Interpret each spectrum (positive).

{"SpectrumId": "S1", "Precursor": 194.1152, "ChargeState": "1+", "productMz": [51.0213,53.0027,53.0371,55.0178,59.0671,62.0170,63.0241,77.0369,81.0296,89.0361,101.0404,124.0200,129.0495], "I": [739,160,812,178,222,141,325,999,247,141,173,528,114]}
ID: Best ion formula, uncertain: C11H16NO2+. tR 14 s.
Annotated peaks: 51.0213 C4H3+ | 53.0027 C3HO+ | 53.0371 C4H5+ | 55.0178 C3H3O+ | 63.0241 C5H3+ | 77.0369 C6H5+

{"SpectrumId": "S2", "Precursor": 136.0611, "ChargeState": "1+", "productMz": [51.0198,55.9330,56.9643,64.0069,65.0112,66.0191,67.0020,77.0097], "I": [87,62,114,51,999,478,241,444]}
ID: Ion formula C5H6N5+; adduct and structure open. A better scan would help confirm this. Some main peaks are unassigned, so the spectrum may be mixed. tR 32 s.

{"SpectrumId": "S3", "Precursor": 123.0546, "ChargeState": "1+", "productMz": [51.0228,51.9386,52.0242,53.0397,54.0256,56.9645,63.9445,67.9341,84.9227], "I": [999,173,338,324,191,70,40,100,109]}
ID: C6H7N2O+; most likely C6H6N2O as [M+H]+. No structure assigned. tR 32 s.
Annotated peaks: 51.0228 C4H3+ loss of C2H4N2O | 53.0397 C4H5+ loss of C2H2N2O
Chance of each structure for C6H6N2O [M+H]+: 6-oxido-7-aza-6-azoniabicyclo[3.2.1]octa-1(8),2,4-triene, [O-][NH+]1Nc2cccc1c2, p=0.17 | 2-prop-2-ynyl-1H-pyrazol-5-one, C#CCn1ccc(=O)[nH]1, p=0.04 | 5-methyl-8-oxa-2,7-diazabicyclo[4.2.0]octa-1,3,5-triene, Cc1ccnc2o[nH]c12, p=0.04 | not listed, p=0.75

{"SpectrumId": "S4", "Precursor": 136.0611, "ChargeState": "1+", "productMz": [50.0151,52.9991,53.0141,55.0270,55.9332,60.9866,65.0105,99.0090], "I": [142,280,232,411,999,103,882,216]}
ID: Ion formula C5H6N5+; adduct and structure open. A better scan would help confirm this. Some main peaks are unassigned, so the spectrum may be mixed. tR 33 s.

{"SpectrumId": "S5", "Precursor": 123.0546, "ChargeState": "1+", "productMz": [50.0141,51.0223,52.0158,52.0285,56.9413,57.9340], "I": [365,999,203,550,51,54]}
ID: C6H7N2O+; most likely C6H6N2O as [M+H]+. No structure assigned. A better scan would help confirm this. tR 33 s.
Annotated peaks: 51.0223 C4H3+ loss of C2H4N2O
Chance of each structure for C6H6N2O [M+H]+: 1-pyridazin-3-ylethenol, C=C(O)c1cccnn1, p=0.12 | 1,3-dihydro-[1,2]oxazolo[4,3-c]pyridine, c1cc2c(cn1)CON2, p=0.07 | pyridine-3-carbaldehyde oxime, ON=Cc1cccnc1, p=0.06 | [O-][NH+]=Cc1ccccn1, p=0.05 | (NE)-N-(pyridin-2-ylmethylidene)hydroxylamine, ON=Cc1ccccn1, p=0.04 | not listed, p=0.66

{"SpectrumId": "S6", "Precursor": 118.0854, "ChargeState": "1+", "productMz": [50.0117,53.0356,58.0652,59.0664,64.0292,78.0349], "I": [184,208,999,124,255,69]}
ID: Best ion formula, uncertain: C5H12NO2+. tR 35 s.
Annotated peaks: 58.0652 C3H8N+ loss of C2H4O2

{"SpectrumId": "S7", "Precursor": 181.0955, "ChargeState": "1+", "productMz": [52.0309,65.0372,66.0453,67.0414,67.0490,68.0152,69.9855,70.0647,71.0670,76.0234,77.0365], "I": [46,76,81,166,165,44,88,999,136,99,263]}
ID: Ion formula C9H13N2O2+; adduct and structure open. A better scan would help confirm this. tR 36 s.
Annotated peaks: 65.0372 C5H5+ | 70.0647 C4H8N+

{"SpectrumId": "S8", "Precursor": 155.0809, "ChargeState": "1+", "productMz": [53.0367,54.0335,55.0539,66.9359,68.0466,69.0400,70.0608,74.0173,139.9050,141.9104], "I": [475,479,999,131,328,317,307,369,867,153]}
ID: C7H11N2O2+; most likely C7H10N2O2 as [M+H]+. No structure assigned. Some main peaks are unassigned, so the spectrum may be mixed. tR 36 s.

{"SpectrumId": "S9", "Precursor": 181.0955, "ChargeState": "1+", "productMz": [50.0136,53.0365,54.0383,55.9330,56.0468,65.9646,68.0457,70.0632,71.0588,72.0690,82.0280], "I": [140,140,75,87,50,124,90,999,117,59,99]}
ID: Ion formula C9H13N2O2+; adduct and structure open. A better scan would help confirm this. Some main peaks are unassigned, so the spectrum may be mixed. tR 37 s.

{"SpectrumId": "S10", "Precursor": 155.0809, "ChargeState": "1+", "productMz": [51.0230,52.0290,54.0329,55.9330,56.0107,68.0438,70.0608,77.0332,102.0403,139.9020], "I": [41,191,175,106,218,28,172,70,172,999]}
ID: Best ion formula, uncertain: C7H11N2O2+. Some main peaks are unassigned, so the spectrum may be mixed. tR 37 s.

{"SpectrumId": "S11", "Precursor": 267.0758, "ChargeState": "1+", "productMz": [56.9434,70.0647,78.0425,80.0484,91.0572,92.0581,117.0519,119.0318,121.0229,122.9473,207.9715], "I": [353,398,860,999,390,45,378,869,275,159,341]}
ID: Best ion formula, uncertain: C15H11N2O3+. A better scan would help confirm this. Some main peaks are unassigned, so the spectrum may be mixed. tR 38 s.

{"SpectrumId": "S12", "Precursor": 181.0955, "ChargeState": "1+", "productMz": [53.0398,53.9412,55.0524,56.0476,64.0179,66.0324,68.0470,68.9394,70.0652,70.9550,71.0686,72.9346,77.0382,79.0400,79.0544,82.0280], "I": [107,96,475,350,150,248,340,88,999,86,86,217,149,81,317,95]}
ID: Ion formula C9H13N2O2+; adduct and structure open. A better scan would help confirm this. tR 39 s.
Annotated peaks: 53.0398 C4H5+ | 64.0179 C4H2N+ | 66.0324 C4H4N+ | 70.0652 C4H8N+ | 77.0382 C6H5+ | 79.0544 C6H7+ | 82.0280 C4H4NO+ loss of C5H9NO

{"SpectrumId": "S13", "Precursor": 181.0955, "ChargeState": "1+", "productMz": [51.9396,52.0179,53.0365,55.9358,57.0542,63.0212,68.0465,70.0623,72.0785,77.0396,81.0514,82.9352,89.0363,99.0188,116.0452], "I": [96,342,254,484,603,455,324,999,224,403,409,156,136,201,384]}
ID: Ion formula C9H13N2O2+; adduct and structure open. A better scan would help confirm this. Some main peaks are unassigned, so the spectrum may be mixed. tR 40 s.

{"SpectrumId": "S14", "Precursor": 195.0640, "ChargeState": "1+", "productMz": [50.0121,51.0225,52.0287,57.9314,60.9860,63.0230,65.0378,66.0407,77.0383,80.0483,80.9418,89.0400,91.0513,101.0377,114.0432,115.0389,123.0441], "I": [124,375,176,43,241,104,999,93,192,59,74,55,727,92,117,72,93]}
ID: C10H11O4+; most likely C10H10O4 as [M+H]+. No structure assigned. tR 44 s.
Annotated peaks: 51.0225 C4H3+ | 63.0230 C5H3+ | 65.0378 C5H5+ | 77.0383 C6H5+ | 101.0377 C8H5+ loss of C2H6O4 | 115.0389 C5H7O3+ loss of C5H4O | 123.0441 C7H7O2+ loss of C3H4O2
Chance of each structure for C10H10O4 [M+H]+: Dimethyl terephthalate, COC(=O)c1ccc(C(=O)OC)cc1, p=0.06 | 3-(benzyloxy)-3-oxopropanoic acid, O=C(O)CC(=O)OCc1ccccc1, p=0.05 | not listed, p=0.89

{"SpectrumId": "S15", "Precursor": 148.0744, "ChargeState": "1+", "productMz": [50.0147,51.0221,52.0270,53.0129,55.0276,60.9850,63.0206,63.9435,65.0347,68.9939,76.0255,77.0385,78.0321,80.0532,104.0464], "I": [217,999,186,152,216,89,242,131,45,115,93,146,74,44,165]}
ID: Best ion formula, uncertain: C9H10NO+. tR 47 s.
Annotated peaks: 51.0221 C4H3+ loss of C5H7NO | 77.0385 C6H5+ loss of C3H5NO | 78.0321 C5H4N+ loss of C4H6O

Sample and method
Organism or sample type: Antarctic bacteria
Instrument: Agilent QTOF
Study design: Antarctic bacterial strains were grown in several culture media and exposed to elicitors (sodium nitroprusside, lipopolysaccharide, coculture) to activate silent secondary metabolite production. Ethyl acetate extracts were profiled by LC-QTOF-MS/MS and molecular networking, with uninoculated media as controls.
This injection: medium: CGA
Title: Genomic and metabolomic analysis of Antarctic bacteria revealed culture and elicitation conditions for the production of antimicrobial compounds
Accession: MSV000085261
